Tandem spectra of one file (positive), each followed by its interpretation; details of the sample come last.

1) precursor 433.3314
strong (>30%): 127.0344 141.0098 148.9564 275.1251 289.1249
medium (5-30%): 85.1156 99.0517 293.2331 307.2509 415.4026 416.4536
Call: Tentative composition C27H45O4+. This scan alone may not settle the call. Some main peaks are unassigned, so the spectrum may be mixed. Elutes at 2684 s.

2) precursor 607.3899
strong (>30%): 495.2658 [C30H40O4P+] 551.3289 [C34H48O4P+ (loss of C4H8)]
medium (5-30%): 607.3911 [precursor]
weak (<5%): 439.2029 [C26H32O4P+]
Call: Tentative composition C38H56O4P+. Confidence 0.70. Elutes at 2699 s.
Possible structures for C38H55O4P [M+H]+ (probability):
  CC(C)(C)c1ccc(OP(=O)(Oc2ccc(C(C)(C)C)cc2C(C)(C)C)Oc2ccc(C(C)(C)C)cc2C(C)(C)C)cc1 (in silico) (0.14)
  other (0.86)

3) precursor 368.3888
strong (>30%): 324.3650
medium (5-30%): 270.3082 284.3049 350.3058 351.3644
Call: Tentative composition C24H50NO+. Elutes at 2601 s.

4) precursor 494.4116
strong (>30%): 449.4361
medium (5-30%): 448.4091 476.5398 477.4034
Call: Formula candidates: C30H57NO2P+, score 0.13. Elutes at 2695 s.

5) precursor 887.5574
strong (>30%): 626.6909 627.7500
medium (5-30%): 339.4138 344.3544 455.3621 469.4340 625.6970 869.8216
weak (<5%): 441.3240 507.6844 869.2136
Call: Tentative composition C47H82O13P+. The selected precursor is its M+2 isotope peak. Elutes at 2626 s.

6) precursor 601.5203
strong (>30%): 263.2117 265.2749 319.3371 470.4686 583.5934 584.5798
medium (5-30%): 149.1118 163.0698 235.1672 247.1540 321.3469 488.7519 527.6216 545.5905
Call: Tentative composition C39H69O4+. This scan alone may not settle the call. Some main peaks are unassigned, so the spectrum may be mixed. Elutes at 2637 s.

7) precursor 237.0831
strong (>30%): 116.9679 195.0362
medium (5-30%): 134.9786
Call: Probably not a sample metabolite as such: calcium adduct ion, CaC8H21O3S+. Confidence 0.93. Elutes at 2687 s.

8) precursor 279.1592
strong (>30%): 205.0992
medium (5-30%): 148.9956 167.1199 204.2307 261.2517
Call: The ion is C16H23O4+. This scan alone may not settle the call. Elutes at 2732 s.

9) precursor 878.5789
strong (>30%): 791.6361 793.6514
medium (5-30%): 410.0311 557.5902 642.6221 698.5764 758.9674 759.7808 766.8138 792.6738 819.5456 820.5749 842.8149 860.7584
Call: Tentative composition C45H85NO13P+. This ion alone may not settle the call. Some main peaks are unassigned, so the spectrum may be mixed. Elutes at 2720 s.

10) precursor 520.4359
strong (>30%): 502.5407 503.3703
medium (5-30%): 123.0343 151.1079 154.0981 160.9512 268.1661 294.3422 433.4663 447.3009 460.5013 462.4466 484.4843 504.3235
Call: Tentative composition C32H58NO4+. This scan alone may not settle the call. Some main peaks are unassigned, so the spectrum may be mixed. Elutes at 2652 s.

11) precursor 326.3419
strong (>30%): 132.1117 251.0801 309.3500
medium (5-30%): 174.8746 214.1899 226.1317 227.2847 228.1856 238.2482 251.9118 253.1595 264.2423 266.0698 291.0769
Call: Tentative composition C21H44NO+. This scan alone may not settle the call. Some main peaks are unassigned, so the spectrum may be mixed. Elutes at 2615 s.

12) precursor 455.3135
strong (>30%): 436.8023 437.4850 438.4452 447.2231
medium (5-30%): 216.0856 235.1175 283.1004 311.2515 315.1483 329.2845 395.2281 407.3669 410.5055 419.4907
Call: Tentative composition C27H44NaO4+. This scan alone may not settle the call. Some main peaks are unassigned, so the spectrum may be mixed. Elutes at 2661 s.

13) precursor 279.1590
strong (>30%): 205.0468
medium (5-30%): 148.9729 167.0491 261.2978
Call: The ion is C16H23O4+. This scan alone may not settle the call. Some main peaks are unassigned, so the spectrum may be mixed. Elutes at 2665 s.

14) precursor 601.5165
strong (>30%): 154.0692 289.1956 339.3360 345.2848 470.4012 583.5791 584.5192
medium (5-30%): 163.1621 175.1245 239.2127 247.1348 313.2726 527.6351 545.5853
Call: Tentative composition C39H69O4+. This scan alone may not settle the call. Some main peaks are unassigned, so the spectrum may be mixed. Elutes at 2706 s.

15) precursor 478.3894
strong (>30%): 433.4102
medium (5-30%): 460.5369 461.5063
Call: The ion is C29H52NO4+. This scan alone may not settle the call. Some main peaks are unassigned, so the spectrum may be mixed. Elutes at 2654 s.

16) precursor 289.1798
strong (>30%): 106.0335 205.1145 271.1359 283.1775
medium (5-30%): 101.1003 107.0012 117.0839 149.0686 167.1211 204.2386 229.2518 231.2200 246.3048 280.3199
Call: Tentative composition C18H25O3+. This ion alone may not settle the call. Some main peaks are unassigned, so the spectrum may be mixed. Elutes at 2724 s.

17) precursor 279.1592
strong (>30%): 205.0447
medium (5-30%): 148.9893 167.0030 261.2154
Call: The ion is C16H23O4+. This scan alone may not settle the call. Some main peaks are unassigned, so the spectrum may be mixed. Elutes at 2599 s.

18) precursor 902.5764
strong (>30%): 455.3393 456.3649 [C33H46N+] 469.4993 [C31H65O2+] 470.4993 885.4561
medium (5-30%): 338.3135 545.3578 [C29H54O7P+] 549.7343 625.6723 627.6088 [C43H79O2+] 642.9520 717.8486 764.9538 782.7684
Call: Tentative composition C47H85NO13P+. Confidence 0.57. Elutes at 2647 s.

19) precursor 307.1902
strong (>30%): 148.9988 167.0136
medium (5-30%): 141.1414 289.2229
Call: The ion is C18H27O4+. This scan alone may not settle the call. Some main peaks are unassigned, so the spectrum may be mixed. Elutes at 2645 s.

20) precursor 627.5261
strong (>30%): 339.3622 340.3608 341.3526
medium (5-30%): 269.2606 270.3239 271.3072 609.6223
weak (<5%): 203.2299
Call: Tentative composition C41H69O4+. The selected precursor is its M+2 isotope peak. Elutes at 2609 s.

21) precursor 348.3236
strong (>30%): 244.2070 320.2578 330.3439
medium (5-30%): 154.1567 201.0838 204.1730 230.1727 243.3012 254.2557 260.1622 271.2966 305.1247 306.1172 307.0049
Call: Tentative composition C21H43NNaO+. This ion alone may not settle the call. Some main peaks are unassigned, so the spectrum may be mixed. Elutes at 2634 s.

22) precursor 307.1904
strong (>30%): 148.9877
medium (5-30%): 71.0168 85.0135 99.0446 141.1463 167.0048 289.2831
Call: The ion is C18H27O4+. This scan alone may not settle the call. Some main peaks are unassigned, so the spectrum may be mixed. Elutes at 2711 s.

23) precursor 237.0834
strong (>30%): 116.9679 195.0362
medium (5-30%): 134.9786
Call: Probably not a sample metabolite as such: calcium adduct ion, CaC8H21O3S+. Confidence 0.93. Elutes at 2618 s.

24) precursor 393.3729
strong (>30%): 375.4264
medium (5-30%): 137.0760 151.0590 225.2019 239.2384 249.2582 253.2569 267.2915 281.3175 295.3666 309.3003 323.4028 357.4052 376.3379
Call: Tentative composition C26H49O2+. This scan alone may not settle the call. Some main peaks are unassigned, so the spectrum may be mixed. Elutes at 2610 s.

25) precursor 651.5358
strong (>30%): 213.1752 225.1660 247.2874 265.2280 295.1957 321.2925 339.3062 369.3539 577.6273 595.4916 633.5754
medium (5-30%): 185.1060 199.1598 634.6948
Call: The ion is C43H71O4+. This scan alone may not settle the call. Some main peaks are unassigned, so the spectrum may be mixed. Elutes at 2670 s.

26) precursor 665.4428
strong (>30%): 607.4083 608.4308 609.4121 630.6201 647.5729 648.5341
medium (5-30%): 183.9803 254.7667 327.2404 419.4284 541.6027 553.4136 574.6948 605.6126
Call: Tentative composition C39H58FN4O4+. This scan alone may not settle the call. Elutes at 2702 s.

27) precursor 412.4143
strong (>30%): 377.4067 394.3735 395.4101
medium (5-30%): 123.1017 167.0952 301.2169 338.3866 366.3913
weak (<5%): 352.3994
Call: Tentative composition C26H54NO2+. Some main peaks are unassigned, so the spectrum may be mixed. Elutes at 2734 s.

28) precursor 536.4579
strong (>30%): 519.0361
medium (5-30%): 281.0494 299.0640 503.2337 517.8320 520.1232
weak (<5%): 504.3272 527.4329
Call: Likely siloxane background ion. This scan alone may not settle the call. Confidence 0.93. Elutes at 2704 s.

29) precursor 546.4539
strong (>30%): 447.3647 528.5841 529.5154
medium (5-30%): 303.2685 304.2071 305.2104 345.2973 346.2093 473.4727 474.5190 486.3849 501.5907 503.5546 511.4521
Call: Tentative composition C34H60NO4+. This scan alone may not settle the call. Some main peaks are unassigned, so the spectrum may be mixed. Elutes at 2721 s.

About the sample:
Sample origin: Homo sapiens
MS platform: LTQ Orbitrap Velos
Material: primary lung fibroblasts
Treatment: icMERS-CoV infection
Time: 0 h
Method: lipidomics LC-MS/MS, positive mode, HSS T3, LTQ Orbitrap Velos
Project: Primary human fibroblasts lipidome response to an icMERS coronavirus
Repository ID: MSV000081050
